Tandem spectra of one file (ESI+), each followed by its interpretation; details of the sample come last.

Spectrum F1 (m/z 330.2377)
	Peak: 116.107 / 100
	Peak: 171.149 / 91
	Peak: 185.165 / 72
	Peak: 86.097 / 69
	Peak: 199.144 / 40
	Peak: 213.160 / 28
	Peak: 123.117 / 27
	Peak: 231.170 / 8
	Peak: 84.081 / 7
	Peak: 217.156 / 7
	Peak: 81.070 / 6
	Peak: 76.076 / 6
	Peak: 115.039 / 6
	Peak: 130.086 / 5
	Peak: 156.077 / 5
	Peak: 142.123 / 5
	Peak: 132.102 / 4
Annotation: Small ions: 123.117 C9H15+, 115.039 C5H7O3+, 86.097 C5H12N+, 84.081 C5H10N+, 81.070 C6H9+, 76.076 C3H10NO+. Candidate ion formulas, none certain: C16H32N3O4+ (score 0.30, explains 100%). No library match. It comes off at 129 s.

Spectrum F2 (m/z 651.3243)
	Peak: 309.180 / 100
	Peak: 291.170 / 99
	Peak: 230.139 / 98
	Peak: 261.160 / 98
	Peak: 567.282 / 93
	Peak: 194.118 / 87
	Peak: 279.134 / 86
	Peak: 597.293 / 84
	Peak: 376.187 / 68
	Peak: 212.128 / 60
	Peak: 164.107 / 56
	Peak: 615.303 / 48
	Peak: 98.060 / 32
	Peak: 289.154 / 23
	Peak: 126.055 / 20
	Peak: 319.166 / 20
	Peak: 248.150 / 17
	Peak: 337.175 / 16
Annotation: C31H47N4O11+; most likely C31H46N4O11 as [M+H]+. No structure assigned. It comes off at 129 s.
Peaks:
615.303 C31H43N4O9+
597.293 C31H41N4O8+
376.187 C19H26N3O5+
337.175 C17H25N2O5+
319.166 C17H23N2O4+
309.180 C16H25N2O4+
291.170 C16H23N2O3+
289.154 C16H21N2O3+
279.134 C14H19N2O4+
261.160 C15H21N2O2+
248.150 C11H22NO5+
230.139 C11H20NO4+
212.128 C11H18NO3+
194.118 C11H16NO2+
164.107 C10H14NO+
126.055 C6H8NO2+
98.060 C5H8NO+

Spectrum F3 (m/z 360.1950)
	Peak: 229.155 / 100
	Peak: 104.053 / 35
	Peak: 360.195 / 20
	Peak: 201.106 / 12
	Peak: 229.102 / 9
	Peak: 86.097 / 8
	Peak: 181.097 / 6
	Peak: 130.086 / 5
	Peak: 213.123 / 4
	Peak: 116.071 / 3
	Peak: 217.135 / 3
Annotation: Tentatively Met-Pro-Ile, CCC(C)C(NC(=O)C1CCCN1C(=O)C(N)CCSC)C(=O)O or a related isomer (C16H29N3O4S, [M+H]+). It comes off at 130 s.
Candidates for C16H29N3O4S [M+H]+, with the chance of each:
Met-Pro-Ile, CCC(C)C(NC(=O)C1CCCN1C(=O)C(N)CCSC)C(=O)O: 0.22
Met-Pro-Leu, CSCCC(N)C(=O)N1CCCC1C(=O)NC(CC(C)C)C(=O)O: 0.17
not listed: 0.61
Peaks:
360.195 C16H30N3O4S+ precursor
229.155 C11H21N2O3+
213.123 C10H17N2O3+
201.106 C9H17N2OS+
181.097 C9H13N2O2+
130.086 C6H12NO2+
104.053 C4H10NS+
86.097 C5H12N+

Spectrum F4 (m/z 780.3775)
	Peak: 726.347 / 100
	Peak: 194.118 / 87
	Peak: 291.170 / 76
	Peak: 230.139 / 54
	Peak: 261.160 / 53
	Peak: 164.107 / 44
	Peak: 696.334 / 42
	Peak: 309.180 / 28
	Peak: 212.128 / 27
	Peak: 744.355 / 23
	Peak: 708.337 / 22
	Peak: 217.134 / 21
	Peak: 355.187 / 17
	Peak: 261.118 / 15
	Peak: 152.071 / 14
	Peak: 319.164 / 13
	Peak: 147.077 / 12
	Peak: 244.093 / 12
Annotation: Losses from the precursor: 2 H2O to 744.355, 3 H2O to 726.347. No confident formula. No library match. It comes off at 132 s.

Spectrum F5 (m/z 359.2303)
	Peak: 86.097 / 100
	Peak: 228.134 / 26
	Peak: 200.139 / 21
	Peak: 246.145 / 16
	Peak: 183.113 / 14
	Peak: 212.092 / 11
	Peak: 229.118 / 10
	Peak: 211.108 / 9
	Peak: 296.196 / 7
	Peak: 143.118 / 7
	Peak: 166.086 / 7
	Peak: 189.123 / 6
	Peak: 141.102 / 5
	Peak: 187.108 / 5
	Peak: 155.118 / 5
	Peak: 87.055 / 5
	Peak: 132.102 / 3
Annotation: Tentatively Leu-Asn-Ile, CCC(C)C(NC(=O)C(CC(N)=O)NC(=O)C(N)CC(C)C)C(=O)O or a related isomer (C16H30N4O5, [M+H]+). It comes off at 134 s.
Candidates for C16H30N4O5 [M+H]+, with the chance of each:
Leu-Asn-Ile, CCC(C)C(NC(=O)C(CC(N)=O)NC(=O)C(N)CC(C)C)C(=O)O: 0.17
Ile-Asn-Ile, CCC(C)C(N)C(=O)NC(CC(N)=O)C(=O)NC(C(=O)O)C(C)CC: 0.12
Ile-Asn-Leu, CCC(C)C(N)C(=O)NC(CC(N)=O)C(=O)NC(CC(C)C)C(=O)O: 0.07
Leu-Asn-Leu, CC(C)CC(N)C(=O)NC(CC(N)=O)C(=O)NC(CC(C)C)C(=O)O: 0.06
not listed: 0.58
Peaks:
296.196 C15H26N3O3+
246.145 C10H20N3O4+
229.118 C10H17N2O4+
228.134 C10H18N3O3+
212.092 C10H14NO4+
211.108 C10H15N2O3+
200.139 C9H18N3O2+
189.123 C8H17N2O3+
187.108 C8H15N2O3+
183.113 C9H15N2O2+
166.086 C9H12NO2+
155.118 C8H15N2O+
143.118 C7H15N2O+
141.102 C7H13N2O+
87.055 C3H7N2O+
86.097 C5H12N+

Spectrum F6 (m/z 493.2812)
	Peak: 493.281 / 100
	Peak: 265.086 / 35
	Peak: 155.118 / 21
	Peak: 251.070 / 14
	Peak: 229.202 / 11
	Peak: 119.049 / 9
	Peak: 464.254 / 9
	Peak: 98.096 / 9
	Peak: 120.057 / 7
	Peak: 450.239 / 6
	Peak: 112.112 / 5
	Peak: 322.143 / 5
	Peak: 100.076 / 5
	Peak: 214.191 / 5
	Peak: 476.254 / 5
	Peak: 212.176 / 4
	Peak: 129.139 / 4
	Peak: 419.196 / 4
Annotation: Tentatively O=C1C2c3cc(ccc3OC2c2ccc(O)cc2)C2CC(O)=NCCCN1CCCCNCCCN2 or a related isomer (C28H36N4O4, [M+H]+). Likely class: 2-arylbenzofuran flavonoids. It comes off at 134 s.
Candidates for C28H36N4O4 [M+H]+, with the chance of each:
O=C1C2c3cc(ccc3OC2c2ccc(O)cc2)C2CC(O)=NCCCN1CCCCNCCCN2: 0.35
O=C1CC2NCCCNCCCCN(CCCN1)C(=O)C=Cc1ccc(O)c(c1)Oc1ccc2cc1: 0.12
O=C1CC2NCCCNCCCCN(CCCN1)C(=O)C1c3c(cccc32)OC1c1ccc(O)cc1: 0.11
O=C1CC2NCCCCNCCCN(CCCN1)C(=O)C1c3cc2ccc3OC1c1ccc(O)cc1: 0.06
not listed: 0.36
Peaks:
493.281 C28H37N4O4+ precursor
476.254 C28H34N3O4+
464.254 C27H34N3O4+
450.239 C26H32N3O4+
419.196 C25H27N2O4+
322.143 C20H20NO3+
265.086 C17H13O3+
251.070 C16H11O3+
229.202 C11H25N4O+
214.191 C11H24N3O+
212.176 C11H22N3O+
155.118 C8H15N2O+
129.139 C7H17N2+
120.057 C8H8O+•
119.049 C8H7O+
112.112 C7H14N+
100.076 C5H10NO+
98.096 C6H12N+

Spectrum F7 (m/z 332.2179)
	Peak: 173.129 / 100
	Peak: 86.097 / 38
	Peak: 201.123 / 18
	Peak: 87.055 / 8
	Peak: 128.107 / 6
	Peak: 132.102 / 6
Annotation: Tentatively Ser-Ile-Leu, CCC(C)C(NC(=O)C(N)CO)C(=O)NC(CC(C)C)C(=O)O or a related isomer (C15H29N3O5, [M+H]+). Likely class: Carboxylic acids and derivatives. It comes off at 134 s.
Candidates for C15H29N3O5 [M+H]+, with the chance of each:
Ser-Ile-Ile, CCC(C)C(NC(=O)C(NC(=O)C(N)CO)C(C)CC)C(=O)O: 0.16
Ser-Ile-Leu, CCC(C)C(NC(=O)C(N)CO)C(=O)NC(CC(C)C)C(=O)O: 0.10
Ser-Leu-Leu, CC(C)CC(NC(=O)C(CC(C)C)NC(=O)C(N)CO)C(=O)O: 0.04
Ser-Leu-Ile, CCC(C)C(NC(=O)C(CC(C)C)NC(=O)C(N)CO)C(=O)O: 0.04
not listed: 0.66
Peaks:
201.123 C9H17N2O3+
173.129 C8H17N2O2+
132.102 C6H14NO2+
128.107 C7H14NO+
87.055 C3H7N2O+
86.097 C5H12N+

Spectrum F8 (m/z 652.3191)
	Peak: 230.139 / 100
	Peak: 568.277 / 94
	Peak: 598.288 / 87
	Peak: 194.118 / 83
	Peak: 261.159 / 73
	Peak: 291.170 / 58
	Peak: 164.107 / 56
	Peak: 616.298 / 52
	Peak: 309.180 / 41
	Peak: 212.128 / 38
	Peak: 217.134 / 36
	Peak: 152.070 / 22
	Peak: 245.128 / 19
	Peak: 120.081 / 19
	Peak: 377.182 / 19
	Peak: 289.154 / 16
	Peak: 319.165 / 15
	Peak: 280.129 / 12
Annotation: C30H46N5O11+; most likely C30H45N5O11 as [M+H]+. No structure assigned. It comes off at 135 s.
Peaks:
616.298 C30H42N5O9+
598.288 C30H40N5O8+
319.165 C17H23N2O4+
309.180 C16H25N2O4+
291.170 C16H23N2O3+
289.154 C16H21N2O3+
280.129 C13H18N3O4+
261.159 C15H21N2O2+
245.128 C14H17N2O2+
217.134 C13H17N2O+
212.128 C11H18NO3+
194.118 C11H16NO2+
164.107 C10H14NO+
152.070 C8H10NO2+
120.081 C8H10N+

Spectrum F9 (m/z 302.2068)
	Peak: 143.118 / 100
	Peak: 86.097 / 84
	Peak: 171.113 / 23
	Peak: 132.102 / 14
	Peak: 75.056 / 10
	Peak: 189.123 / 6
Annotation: Tentatively Gly-Leu-Ile, CCC(C)C(NC(=O)C(CC(C)C)NC(=O)CN)C(=O)O or a related isomer (C14H27N3O4, [M+H]+). It comes off at 135 s.
Candidates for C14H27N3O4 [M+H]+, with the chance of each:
Gly-Ile-Ile, CCC(C)C(NC(=O)C(NC(=O)CN)C(C)CC)C(=O)O: 0.17
Gly-Leu-Ile, CCC(C)C(NC(=O)C(CC(C)C)NC(=O)CN)C(=O)O: 0.05
Gly-Ile-Leu, CCC(C)C(NC(=O)CN)C(=O)NC(CC(C)C)C(=O)O: 0.04
not listed: 0.74
Peaks:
189.123 C8H17N2O3+
171.113 C8H15N2O2+
143.118 C7H15N2O+
132.102 C6H14NO2+
86.097 C5H12N+
75.056 C2H7N2O+

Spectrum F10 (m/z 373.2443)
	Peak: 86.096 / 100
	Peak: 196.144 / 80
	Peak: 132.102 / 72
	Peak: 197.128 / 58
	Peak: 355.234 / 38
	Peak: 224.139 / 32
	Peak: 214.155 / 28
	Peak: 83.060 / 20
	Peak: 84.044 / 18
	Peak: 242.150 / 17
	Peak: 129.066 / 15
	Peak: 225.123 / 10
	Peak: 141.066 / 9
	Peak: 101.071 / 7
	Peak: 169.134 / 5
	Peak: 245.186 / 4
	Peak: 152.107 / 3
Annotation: Tentatively Gln-Leu-Ile, CCC(C)C(NC(=O)C(CC(C)C)NC(=O)C(N)CCC(N)=O)C(=O)O or a related isomer (C17H32N4O5, [M+H]+). Likely class: Carboxylic acids and derivatives. It comes off at 135 s.
Candidates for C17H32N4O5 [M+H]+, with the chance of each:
Gln-Ile-Leu, CCC(C)C(NC(=O)C(N)CCC(N)=O)C(=O)NC(CC(C)C)C(=O)O: 0.13
Gln-Leu-Leu, CC(C)CC(NC(=O)C(CC(C)C)NC(=O)C(N)CCC(N)=O)C(=O)O: 0.12
Gln-Leu-Ile, CCC(C)C(NC(=O)C(CC(C)C)NC(=O)C(N)CCC(N)=O)C(=O)O: 0.08
Gln-Ile-Ile, CCC(C)C(NC(=O)C(NC(=O)C(N)CCC(N)=O)C(C)CC)C(=O)O: 0.06
not listed: 0.61
Peaks:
355.234 C17H31N4O4+
245.186 C12H25N2O3+
242.150 C11H20N3O3+
225.123 C11H17N2O3+
224.139 C11H18N3O2+
214.155 C10H20N3O2+
197.128 C10H17N2O2+
196.144 C10H18N3O+
169.134 C9H17N2O+
141.066 C6H9N2O2+
132.102 C6H14NO2+
129.066 C5H9N2O2+
101.071 C4H9N2O+
86.096 C5H12N+
84.044 C4H6NO+
83.060 C4H7N2+

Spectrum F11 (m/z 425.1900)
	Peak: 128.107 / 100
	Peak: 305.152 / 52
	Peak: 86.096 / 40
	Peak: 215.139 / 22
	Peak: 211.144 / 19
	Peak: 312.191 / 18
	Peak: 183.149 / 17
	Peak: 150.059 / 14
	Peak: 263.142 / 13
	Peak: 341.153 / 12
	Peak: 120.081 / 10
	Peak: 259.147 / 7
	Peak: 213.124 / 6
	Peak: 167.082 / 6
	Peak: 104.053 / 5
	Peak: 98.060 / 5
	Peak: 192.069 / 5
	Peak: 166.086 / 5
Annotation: Best ion formula, uncertain: C20H29N2O8+. A better scan would help confirm this. It comes off at 136 s.
Peaks:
263.142 C19H19O+
215.139 C10H19N2O3+
213.124 C10H17N2O3+
211.144 C11H19N2O2+
183.149 C10H19N2O+
167.082 C8H11N2O2+
166.086 C9H12NO2+
128.107 C7H14NO+
120.081 C8H10N+
98.060 C5H8NO+
86.096 C5H12N+

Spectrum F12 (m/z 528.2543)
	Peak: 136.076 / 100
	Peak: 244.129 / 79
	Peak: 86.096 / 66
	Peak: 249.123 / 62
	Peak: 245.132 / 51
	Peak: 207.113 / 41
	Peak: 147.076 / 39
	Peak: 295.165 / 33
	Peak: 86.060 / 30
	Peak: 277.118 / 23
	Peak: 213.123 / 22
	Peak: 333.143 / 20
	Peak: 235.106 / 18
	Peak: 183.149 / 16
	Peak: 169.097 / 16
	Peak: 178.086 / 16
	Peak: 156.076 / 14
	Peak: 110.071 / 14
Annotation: Small ions: 156.076 C6H10N3O2+, 86.096 C5H12N+, 86.060 C4H8NO+. No confident formula. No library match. It comes off at 136 s.

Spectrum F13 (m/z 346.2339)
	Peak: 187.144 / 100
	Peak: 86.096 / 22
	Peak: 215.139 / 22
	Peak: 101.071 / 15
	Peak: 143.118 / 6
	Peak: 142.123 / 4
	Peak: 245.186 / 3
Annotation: Tentatively Thr-Ile-Leu, CCC(C)C(NC(=O)C(N)C(C)O)C(=O)NC(CC(C)C)C(=O)O or a related isomer (C16H31N3O5, [M+H]+). Likely class: Polypeptides. It comes off at 137 s.
Candidates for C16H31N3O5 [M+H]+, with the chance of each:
Thr-Ile-Leu, CCC(C)C(NC(=O)C(N)C(C)O)C(=O)NC(CC(C)C)C(=O)O: 0.09
Thr-Ile-Ile, CCC(C)C(NC(=O)C(NC(=O)C(N)C(C)O)C(C)CC)C(=O)O: 0.05
Thr-Leu-Leu, CC(C)CC(NC(=O)C(CC(C)C)NC(=O)C(N)C(C)O)C(=O)O: 0.05
Thr-Leu-Ile, CCC(C)C(NC(=O)C(CC(C)C)NC(=O)C(N)C(C)O)C(=O)O: 0.04
not listed: 0.77
Peaks:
215.139 C10H19N2O3+
187.144 C9H19N2O2+
143.118 C7H15N2O+
142.123 C8H16NO+
101.071 C4H9N2O+
86.096 C5H12N+

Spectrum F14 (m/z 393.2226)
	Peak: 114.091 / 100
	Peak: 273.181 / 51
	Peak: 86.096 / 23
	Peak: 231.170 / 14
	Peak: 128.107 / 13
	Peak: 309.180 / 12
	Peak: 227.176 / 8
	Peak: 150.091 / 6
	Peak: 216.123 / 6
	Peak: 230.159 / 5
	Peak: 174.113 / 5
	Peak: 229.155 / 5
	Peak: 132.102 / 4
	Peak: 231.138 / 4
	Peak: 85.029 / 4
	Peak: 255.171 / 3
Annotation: C17H33N2O8+; most likely C17H32N2O8 as [M+H]+. No structure assigned. It comes off at 138 s.
Peaks:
309.180 C16H25N2O4+
273.181 C13H25N2O4+
231.170 C11H23N2O3+
231.138 C15H19O2+
229.155 C11H21N2O3+
227.176 C12H23N2O2+
216.123 C10H18NO4+
174.113 C8H16NO3+
150.091 C9H12NO+
132.102 C6H14NO2+
128.107 C7H14NO+
114.091 C6H12NO+
86.096 C5H12N+
85.029 C4H5O2+

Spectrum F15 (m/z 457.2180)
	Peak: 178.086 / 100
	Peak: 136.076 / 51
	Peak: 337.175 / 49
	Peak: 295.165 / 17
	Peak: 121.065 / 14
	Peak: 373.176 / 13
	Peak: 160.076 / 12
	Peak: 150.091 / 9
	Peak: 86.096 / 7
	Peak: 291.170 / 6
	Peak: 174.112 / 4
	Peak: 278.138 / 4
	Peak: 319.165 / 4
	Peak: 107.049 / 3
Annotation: C21H33N2O9+; most likely C21H32N2O9 as [M+H]+. No structure assigned. It comes off at 140 s.
Peaks:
373.176 C20H25N2O5+
337.175 C17H25N2O5+
295.165 C15H23N2O4+
291.170 C16H23N2O3+
178.086 C10H12NO2+
174.112 C8H16NO3+
160.076 C10H10NO+
150.091 C9H12NO+
136.076 C8H10NO+
121.065 C8H9O+
86.096 C5H12N+

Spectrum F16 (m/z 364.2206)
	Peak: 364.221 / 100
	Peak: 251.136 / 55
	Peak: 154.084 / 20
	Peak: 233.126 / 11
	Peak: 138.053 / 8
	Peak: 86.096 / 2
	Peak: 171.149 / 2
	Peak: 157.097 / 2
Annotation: Tentatively diprotin A, CCC(C)C(N)C(=O)N1CCCC1C(=O)NC(C(=O)O)C(C)CC or a related isomer (C17H31N3O4, [M+Na]+). It comes off at 141 s.
Candidates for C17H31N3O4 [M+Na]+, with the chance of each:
diprotin A, CCC(C)C(N)C(=O)N1CCCC1C(=O)NC(C(=O)O)C(C)CC: 0.19
not listed: 0.81
Peaks:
364.221 C17H31N3NaO4+ precursor
251.136 C11H20N2NaO3+
233.126 C11H18N2NaO2+
171.149 C9H19N2O+
154.084 C6H13NNaO2+
138.053 C5H9NNaO2+
86.096 C5H12N+

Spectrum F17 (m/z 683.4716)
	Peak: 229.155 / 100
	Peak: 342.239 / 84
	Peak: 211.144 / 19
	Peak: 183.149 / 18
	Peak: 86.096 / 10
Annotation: Best ion formula, uncertain: C34H63N6O8+. It comes off at 142 s.
Peaks:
342.239 C17H32N3O4+
229.155 C11H21N2O3+
211.144 C11H19N2O2+
183.149 C10H19N2O+
86.096 C5H12N+

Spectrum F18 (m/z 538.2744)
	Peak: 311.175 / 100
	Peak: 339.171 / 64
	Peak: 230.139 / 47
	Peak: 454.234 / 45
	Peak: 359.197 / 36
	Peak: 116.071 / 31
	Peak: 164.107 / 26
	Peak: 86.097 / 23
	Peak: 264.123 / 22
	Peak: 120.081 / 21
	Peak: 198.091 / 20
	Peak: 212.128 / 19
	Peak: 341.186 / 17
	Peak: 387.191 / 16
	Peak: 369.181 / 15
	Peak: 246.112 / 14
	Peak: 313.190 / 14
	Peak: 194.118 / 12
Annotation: C26H40N3O9+; most likely C26H39N3O9 as [M+H]+. No structure assigned. A better scan would help confirm this. It comes off at 142 s.
Candidates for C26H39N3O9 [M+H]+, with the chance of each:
CC(C)CC(NCC(=O)C(O)C(O)C(O)CO)C(=O)N1CCCC1C(=O)NC(Cc1ccccc1)C(=O)O (in silico): 0.08
CCC(C)C(NCC(=O)C(O)C(O)C(O)CO)C(=O)N1CCCC1C(=O)NC(Cc1ccccc1)C(=O)O (in silico): 0.04
not listed: 0.88
Peaks:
454.234 C25H32N3O5+
387.191 C21H27N2O5+
359.197 C20H27N2O4+
341.186 C20H25N2O3+
313.190 C19H25N2O2+
311.175 C19H23N2O2+
264.123 C14H18NO4+
246.112 C14H16NO3+
230.139 C11H20NO4+
212.128 C11H18NO3+
198.091 C13H12NO+
194.118 C11H16NO2+
164.107 C10H14NO+
120.081 C8H10N+
116.071 C5H10NO2+
86.097 C5H12N+

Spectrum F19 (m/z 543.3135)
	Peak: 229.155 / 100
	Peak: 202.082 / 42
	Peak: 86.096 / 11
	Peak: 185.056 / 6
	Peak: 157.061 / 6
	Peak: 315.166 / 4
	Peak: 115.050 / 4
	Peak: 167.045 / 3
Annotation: C24H43N6O8+; most likely C24H42N6O8 as [M+H]+. No structure assigned. It comes off at 143 s.
Peaks:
229.155 C11H21N2O3+
202.082 C7H12N3O4+
185.056 C7H9N2O4+
157.061 C6H9N2O3+
86.096 C5H12N+

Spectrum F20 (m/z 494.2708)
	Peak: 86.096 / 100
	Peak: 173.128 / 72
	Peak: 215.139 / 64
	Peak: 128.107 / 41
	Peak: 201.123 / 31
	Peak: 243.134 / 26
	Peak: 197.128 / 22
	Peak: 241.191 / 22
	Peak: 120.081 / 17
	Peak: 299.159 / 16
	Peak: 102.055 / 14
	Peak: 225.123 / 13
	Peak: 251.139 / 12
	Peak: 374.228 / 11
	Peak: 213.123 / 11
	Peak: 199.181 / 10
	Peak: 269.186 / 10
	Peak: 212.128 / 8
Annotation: C21H40N3O10+; most likely C21H39N3O10 as [M+H]+. No structure assigned. It comes off at 143 s.
Peaks:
374.228 C17H32N3O6+
299.159 C14H23N2O5+
269.186 C14H25N2O3+
251.139 C13H19N2O3+
243.134 C11H19N2O4+
241.191 C13H25N2O2+
225.123 C11H17N2O3+
215.139 C10H19N2O3+
213.123 C10H17N2O3+
212.128 C11H18NO3+
201.123 C9H17N2O3+
199.181 C11H23N2O+
197.128 C10H17N2O2+
173.128 C8H17N2O2+
128.107 C7H14NO+
120.081 C8H10N+
102.055 C4H8NO2+
86.096 C5H12N+

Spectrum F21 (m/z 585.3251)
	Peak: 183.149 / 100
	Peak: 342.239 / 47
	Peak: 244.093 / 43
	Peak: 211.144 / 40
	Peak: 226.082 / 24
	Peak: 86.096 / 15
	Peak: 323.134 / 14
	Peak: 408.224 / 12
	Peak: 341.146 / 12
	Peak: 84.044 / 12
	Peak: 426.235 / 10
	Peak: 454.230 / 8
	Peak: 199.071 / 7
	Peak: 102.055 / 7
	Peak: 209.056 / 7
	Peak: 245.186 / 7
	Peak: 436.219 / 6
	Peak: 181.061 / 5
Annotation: C26H45N6O9+; most likely C26H44N6O9 as [M+H]+. No structure assigned. Likely class: Polypeptides. A better scan would help confirm this. It comes off at 144 s.
Peaks:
454.230 C20H32N5O7+
436.219 C20H30N5O6+
426.235 C19H32N5O6+
342.239 C17H32N3O4+
341.146 C14H21N4O6+
245.186 C12H25N2O3+
244.093 C9H14N3O5+
226.082 C9H12N3O4+
211.144 C11H19N2O2+
183.149 C10H19N2O+
181.061 C8H9N2O3+
102.055 C4H8NO2+
86.096 C5H12N+
84.044 C4H6NO+

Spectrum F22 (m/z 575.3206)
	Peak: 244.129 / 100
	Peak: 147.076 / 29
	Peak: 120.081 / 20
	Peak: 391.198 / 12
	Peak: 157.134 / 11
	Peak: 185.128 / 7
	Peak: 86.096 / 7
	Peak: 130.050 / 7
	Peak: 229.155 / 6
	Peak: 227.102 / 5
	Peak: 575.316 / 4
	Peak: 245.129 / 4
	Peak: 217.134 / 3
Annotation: Small ions: 130.050 C5H8NO3+, 120.081 C8H10N+, 86.096 C5H12N+. No confident formula. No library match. It comes off at 147 s.

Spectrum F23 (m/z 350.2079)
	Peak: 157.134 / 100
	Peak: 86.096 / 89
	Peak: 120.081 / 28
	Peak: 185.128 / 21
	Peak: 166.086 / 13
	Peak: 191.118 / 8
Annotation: [M+H]+ of C18H27N3O4; probably Ile-Ala-Phe, CCC(C)C(N)C(=O)NC(C)C(=O)NC(Cc1ccccc1)C(=O)O or a near isomer. Likely class: Polypeptides. It comes off at 148 s.
Candidates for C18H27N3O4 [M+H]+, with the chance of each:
Ile-Ala-Phe, CCC(C)C(N)C(=O)NC(C)C(=O)NC(Cc1ccccc1)C(=O)O: 0.72
Leu-Ala-Phe, CC(C)CC(N)C(=O)NC(C)C(=O)NC(Cc1ccccc1)C(=O)O: 0.06
not listed: 0.22
Peaks:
191.118 C11H15N2O+
185.128 C9H17N2O2+
166.086 C9H12NO2+
157.134 C8H17N2O+
120.081 C8H10N+
86.096 C5H12N+

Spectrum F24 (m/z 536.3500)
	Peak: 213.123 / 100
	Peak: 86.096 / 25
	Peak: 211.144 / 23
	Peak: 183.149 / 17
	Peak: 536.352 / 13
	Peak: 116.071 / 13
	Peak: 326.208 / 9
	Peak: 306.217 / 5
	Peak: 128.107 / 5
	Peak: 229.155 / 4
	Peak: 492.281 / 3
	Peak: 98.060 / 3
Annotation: Small ions: 116.071 C5H10NO2+, 86.096 C5H12N+. No confident formula. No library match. It comes off at 148 s.

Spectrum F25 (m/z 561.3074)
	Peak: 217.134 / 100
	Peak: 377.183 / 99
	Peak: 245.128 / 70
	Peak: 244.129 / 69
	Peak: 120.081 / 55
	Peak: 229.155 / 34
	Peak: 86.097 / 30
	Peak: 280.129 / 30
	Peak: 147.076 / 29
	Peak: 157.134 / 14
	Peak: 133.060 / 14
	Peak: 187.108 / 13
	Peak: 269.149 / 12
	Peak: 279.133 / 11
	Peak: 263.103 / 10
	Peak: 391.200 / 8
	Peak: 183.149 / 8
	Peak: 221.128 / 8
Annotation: Best ion formula, uncertain: C27H41N6O7+. A better scan would help confirm this. It comes off at 149 s.
Peaks:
377.183 C18H25N4O5+
280.129 C13H18N3O4+
269.149 C13H21N2O4+
245.128 C14H17N2O2+
244.129 C10H18N3O4+
229.155 C11H21N2O3+
221.128 C12H17N2O2+
217.134 C13H17N2O+
187.108 C8H15N2O3+
183.149 C10H19N2O+
157.134 C8H17N2O+
147.076 C5H11N2O3+
133.060 C4H9N2O3+
120.081 C8H10N+
86.097 C5H12N+

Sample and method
Organism: Zea mays, Bacillus subtilis
MS platform: Q-Exactive
Preparation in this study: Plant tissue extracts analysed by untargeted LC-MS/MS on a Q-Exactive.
Sample: time: time point T1; material: seed
Dataset: Corn Time Laps II
Keywords: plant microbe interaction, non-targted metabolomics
